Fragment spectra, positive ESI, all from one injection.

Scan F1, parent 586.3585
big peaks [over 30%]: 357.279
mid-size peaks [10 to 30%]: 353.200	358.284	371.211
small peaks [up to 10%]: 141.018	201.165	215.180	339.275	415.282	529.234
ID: Tentative composition C30H52NO10+. This spectrum alone may not be enough to confirm it. Estimated probability 0.76. It comes off at 312 s.
Possible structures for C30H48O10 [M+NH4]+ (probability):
0.07 hyodeoxycholate 6-O-(beta-glucuronate), CC(CCC(=O)O)C1CCC2C3CC(OC4OC(C(=O)O)C(O)C(O)C4O)C4CC(O)CCC4(C)C3CCC12C
0.07 CC(CCC(=O)O)C1CCC2C3C(O)CC4CC(OC5OC(C(=O)O)C(O)C(O)C5O)CCC4(C)C3CCC12C
0.04 chenodeoxycholoyl-24-O-(beta-glucuronate), CC(CCC(=O)OC1OC(C(=O)O)C(O)C(O)C1O)C1CCC2C3C(O)CC4CC(O)CCC4(C)C3CCC12C
0.03 deoxycholic acid 3-glucuronide, CC(CCC(=O)O)C1CCC2C3CCC4CC(OC5OC(C(=O)O)C(O)C(O)C5O)CCC4(C)C3CC(O)C12C
0.79 none of these
Peak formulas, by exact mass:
357.279 C24H37O2+
215.180 C16H23+
141.018 C6H5O4+

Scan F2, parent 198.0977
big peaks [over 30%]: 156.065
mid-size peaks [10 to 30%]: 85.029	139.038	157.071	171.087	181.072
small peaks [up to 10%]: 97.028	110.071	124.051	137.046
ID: Tentative composition C6H16NO6+. Another ion of the same compound would help confirm this. Some main peaks are unassigned, so the spectrum may be mixed. It comes off at 21 s.

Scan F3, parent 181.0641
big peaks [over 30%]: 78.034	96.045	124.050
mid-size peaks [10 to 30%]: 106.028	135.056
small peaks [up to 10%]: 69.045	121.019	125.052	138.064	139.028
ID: Unassigned. It comes off at 65 s.

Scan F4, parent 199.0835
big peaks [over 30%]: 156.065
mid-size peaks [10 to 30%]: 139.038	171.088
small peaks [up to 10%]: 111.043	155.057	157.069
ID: Ion C7H11N4O3+, likely [M+H]+ of C7H10N4O3; structure open. It comes off at 23 s.

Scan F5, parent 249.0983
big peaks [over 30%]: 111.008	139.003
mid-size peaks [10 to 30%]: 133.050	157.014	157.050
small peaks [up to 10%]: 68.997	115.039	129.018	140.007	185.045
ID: Ion C10H17O7+, likely [M+H]+ of C10H16O7; structure open. Some main peaks are unassigned, so the spectrum may be mixed. It comes off at 181 s.

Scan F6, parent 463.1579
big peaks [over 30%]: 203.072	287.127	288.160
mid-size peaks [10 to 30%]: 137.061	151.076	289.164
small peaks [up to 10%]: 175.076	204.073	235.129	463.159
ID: Tentative composition C21H28NaO10+. This scan alone may not settle the call. Estimated probability 0.67. It comes off at 234 s.
Peak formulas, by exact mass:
463.159 precursor
287.127 C15H20NaO4+
203.072 C12H11O3+
175.076 C11H11O2+
151.076 C9H11O2+
137.061 C8H9O2+

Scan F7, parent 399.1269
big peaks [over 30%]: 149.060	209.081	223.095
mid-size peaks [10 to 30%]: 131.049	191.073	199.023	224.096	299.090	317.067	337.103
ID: Tentative composition C16H24NaO10+. This scan alone may not settle the call. Estimated probability 0.79. It comes off at 130 s.
Peak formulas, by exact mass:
223.095 C10H16NaO4+
209.081 C11H13O4+
199.023 C8H7O6+
149.060 C9H9O2+
131.049 C9H7O+

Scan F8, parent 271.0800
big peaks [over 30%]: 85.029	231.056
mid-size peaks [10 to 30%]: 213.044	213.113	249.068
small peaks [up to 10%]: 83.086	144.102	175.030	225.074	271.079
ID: Ion C10H16NaO7+, likely [M+Na]+ of C10H16O7; structure open. Class: Carboxylic acids and derivatives. Another ion of the same compound would help confirm this. Estimated probability 0.90. It comes off at 179 s.
Peak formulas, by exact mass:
271.079 precursor
225.074 C9H14NaO5+
85.029 C4H5O2+
83.086 C6H11+

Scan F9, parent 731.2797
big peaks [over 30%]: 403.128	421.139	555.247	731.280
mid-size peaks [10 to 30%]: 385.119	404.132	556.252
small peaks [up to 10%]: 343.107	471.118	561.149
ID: Neutral losses: C6H8O6 to 555.247. Tentative formulas, best first: C34H43N4O14+ (94% of fragment height). It comes off at 215 s.

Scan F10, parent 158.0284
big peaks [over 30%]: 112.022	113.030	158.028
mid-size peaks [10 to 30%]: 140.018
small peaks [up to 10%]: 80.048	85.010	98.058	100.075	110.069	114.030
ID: Neutral losses: H2O to 140.018, CH2O2 to 112.022. It comes off at 37 s.

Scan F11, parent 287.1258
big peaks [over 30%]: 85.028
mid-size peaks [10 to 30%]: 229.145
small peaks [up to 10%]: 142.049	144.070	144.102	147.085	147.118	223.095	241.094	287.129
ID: Ion C15H20NaO4+, likely [M+Na]+ of C15H20O4; structure open. Another ion of the same compound would help confirm this. Estimated probability 0.73. It comes off at 237 s.
Peak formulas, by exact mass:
287.129 precursor
223.095 C10H16NaO4+
147.118 C11H15+
85.028 C4H5O2+

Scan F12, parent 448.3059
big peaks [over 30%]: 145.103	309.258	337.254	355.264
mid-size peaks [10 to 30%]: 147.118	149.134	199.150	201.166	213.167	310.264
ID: The ion is C26H42NO5+. This scan alone may not settle the call. Estimated probability 0.97. It comes off at 302 s.
Peak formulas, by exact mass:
355.264 C24H35O2+
337.254 C24H33O+
309.258 C23H33+
149.134 C11H17+

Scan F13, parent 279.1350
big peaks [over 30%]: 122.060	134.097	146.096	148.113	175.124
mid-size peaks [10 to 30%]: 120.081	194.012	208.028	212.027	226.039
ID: Low-mass fragments fit 148.113 C10H14N+, 134.097 C9H12N+, 122.060 C7H8NO+, 120.081 C8H10N+. It comes off at 163 s.

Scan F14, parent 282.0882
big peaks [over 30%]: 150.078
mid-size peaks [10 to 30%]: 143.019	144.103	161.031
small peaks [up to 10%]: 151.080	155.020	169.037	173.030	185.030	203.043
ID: Low-mass fragments fit 150.078 C6H8N5+, 144.103 C7H14NO2+. It comes off at 20 s.

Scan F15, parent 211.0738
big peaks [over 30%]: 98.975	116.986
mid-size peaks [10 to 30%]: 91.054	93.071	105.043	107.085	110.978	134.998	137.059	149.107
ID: Low-mass fragments fit 107.085 C8H11+, 91.054 C7H7+. It comes off at 216 s.

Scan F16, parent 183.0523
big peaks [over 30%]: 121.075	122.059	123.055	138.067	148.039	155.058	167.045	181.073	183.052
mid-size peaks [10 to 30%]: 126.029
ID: Tentative composition C6H7N4O3+. This spectrum alone may not be enough to confirm it. Some main peaks are unassigned, so the spectrum may be mixed. It comes off at 28 s.

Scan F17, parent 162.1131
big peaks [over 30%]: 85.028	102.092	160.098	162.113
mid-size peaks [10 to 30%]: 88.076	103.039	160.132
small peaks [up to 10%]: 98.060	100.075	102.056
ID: The ion is C7H16NO3+. Estimated probability 1.00. It comes off at 20 s.
Peak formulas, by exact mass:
162.113 precursor
103.039 C4H7O3+
102.092 C5H12NO+
98.060 C5H8NO+
88.076 C4H10NO+
85.028 C4H5O2+

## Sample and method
Source: Homo sapiens
MS platform: impact
Preparation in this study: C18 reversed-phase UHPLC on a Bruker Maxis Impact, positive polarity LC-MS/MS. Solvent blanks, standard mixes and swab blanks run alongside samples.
Sample: clinical group: type 1 diabetes; material: Urine; method: C18 RP-UHPLC, positive mode, Bruker Maxis Impact
Project: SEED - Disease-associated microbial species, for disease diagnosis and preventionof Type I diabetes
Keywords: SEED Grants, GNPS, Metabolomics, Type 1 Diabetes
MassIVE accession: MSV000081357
